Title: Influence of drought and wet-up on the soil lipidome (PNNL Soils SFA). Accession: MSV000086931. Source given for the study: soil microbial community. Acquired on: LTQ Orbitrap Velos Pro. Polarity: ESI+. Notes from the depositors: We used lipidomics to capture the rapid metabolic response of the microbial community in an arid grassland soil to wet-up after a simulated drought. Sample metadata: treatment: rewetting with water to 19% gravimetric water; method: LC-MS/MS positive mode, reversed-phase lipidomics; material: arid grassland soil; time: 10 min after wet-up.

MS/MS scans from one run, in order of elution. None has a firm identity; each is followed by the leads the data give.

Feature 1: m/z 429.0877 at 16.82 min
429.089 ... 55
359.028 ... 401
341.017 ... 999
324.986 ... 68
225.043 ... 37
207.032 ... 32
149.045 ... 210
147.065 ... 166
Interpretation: Likely siloxane background ion. Confidence 0.95.

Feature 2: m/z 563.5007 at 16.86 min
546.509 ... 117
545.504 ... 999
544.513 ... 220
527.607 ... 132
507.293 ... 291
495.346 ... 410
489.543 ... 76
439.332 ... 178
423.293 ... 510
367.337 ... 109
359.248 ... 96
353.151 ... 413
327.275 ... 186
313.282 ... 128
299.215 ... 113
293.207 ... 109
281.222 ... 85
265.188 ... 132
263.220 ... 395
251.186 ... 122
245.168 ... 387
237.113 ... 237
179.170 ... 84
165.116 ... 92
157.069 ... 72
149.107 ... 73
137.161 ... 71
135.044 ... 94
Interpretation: Ion formula C36H67O4+; adduct and structure open. This scan alone may not settle the call. Some main peaks are unassigned, so the spectrum may be mixed.

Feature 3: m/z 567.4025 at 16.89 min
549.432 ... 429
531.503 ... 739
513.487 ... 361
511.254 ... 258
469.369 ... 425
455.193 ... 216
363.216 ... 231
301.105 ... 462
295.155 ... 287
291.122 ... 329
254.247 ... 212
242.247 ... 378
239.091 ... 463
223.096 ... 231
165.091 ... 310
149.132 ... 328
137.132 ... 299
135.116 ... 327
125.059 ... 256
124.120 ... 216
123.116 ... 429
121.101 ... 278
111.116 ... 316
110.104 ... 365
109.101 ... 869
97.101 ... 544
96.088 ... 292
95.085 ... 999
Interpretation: Tentatively Furoadhyperforin B, CCC(C)C(=O)C12C(=O)C3=C(OC(C(C)(C)O)C3)C(CC=C(C)C)(CC(CC=C(C)C)C1(C)CCC=C(C)C)C2=O or a related isomer (C36H54O5, [M+H]+). This scan alone may not settle the call. Confidence 0.51.
Annotated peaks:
m/z 95.085 C7H11+
m/z 97.101 C7H13+
m/z 109.101 C8H13+
m/z 111.116 C8H15+
m/z 121.101 C9H13+
m/z 123.116 C9H15+
m/z 125.059 C7H9O2+
m/z 135.116 C10H15+
m/z 137.132 C10H17+
m/z 149.132 C11H17+
m/z 165.091 C10H13O2+
m/z 223.096 C12H15O4+
m/z 239.091 C12H15O5+
m/z 291.122 C16H19O5+
m/z 295.155 C16H23O5+
m/z 301.105 C17H17O5+
m/z 363.216 C21H31O5+

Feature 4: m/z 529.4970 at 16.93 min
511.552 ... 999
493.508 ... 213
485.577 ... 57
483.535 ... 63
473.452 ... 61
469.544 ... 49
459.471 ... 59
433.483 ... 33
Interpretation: Best ion formula, uncertain: C36H65O2+. This scan alone may not settle the call. Some main peaks are unassigned, so the spectrum may be mixed.

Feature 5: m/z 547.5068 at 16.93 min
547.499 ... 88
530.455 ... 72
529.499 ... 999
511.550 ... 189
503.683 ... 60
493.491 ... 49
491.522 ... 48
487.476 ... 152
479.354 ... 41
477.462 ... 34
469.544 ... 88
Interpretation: Best ion formula, uncertain: C36H67O3+. This scan alone may not settle the call. Confidence 0.72.
Annotated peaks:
m/z 529.499 C36H65O2+ (loss of H2O)

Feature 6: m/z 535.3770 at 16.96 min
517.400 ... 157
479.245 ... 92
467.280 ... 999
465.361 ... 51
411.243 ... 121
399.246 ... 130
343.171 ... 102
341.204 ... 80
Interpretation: Best ion formula, uncertain: C35H51O4+. This scan alone may not settle the call. Some main peaks are unassigned, so the spectrum may be mixed.

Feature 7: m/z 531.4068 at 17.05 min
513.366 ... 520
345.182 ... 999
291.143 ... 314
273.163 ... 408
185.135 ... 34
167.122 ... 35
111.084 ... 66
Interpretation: Best ion formula, uncertain: C30H59O5S+. This scan alone may not settle the call. Some main peaks are unassigned, so the spectrum may be mixed.

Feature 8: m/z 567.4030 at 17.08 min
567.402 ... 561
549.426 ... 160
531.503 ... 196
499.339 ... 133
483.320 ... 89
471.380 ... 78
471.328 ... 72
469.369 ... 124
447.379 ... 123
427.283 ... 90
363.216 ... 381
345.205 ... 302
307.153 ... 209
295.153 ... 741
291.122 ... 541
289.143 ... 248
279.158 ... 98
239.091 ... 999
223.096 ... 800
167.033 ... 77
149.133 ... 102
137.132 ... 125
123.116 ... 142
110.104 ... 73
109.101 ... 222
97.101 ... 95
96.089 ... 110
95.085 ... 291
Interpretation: Tentatively Furoadhyperforin B, CCC(C)C(=O)C12C(=O)C3=C(OC(C(C)(C)O)C3)C(CC=C(C)C)(CC(CC=C(C)C)C1(C)CCC=C(C)C)C2=O or a related isomer (C36H54O5, [M+H]+). Confidence 0.51.
Annotated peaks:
m/z 95.085 C7H11+
m/z 97.101 C7H13+
m/z 109.101 C8H13+
m/z 123.116 C9H15+
m/z 137.132 C10H17+
m/z 149.133 C11H17+
m/z 167.033 C8H7O4+
m/z 223.096 C12H15O4+
m/z 239.091 C12H15O5+
m/z 279.158 C16H23O4+
m/z 289.143 C17H21O4+
m/z 291.122 C16H19O5+
m/z 295.153 C16H23O5+
m/z 307.153 C17H23O5+
m/z 345.205 C21H29O4+
m/z 363.216 C21H31O5+
m/z 427.283 C27H39O4+
m/z 471.380 C31H51O3+ (loss of C5H4O2)
m/z 499.339 C31H47O5+ (loss of C5H8)
m/z 567.402 C36H55O5+ (precursor)
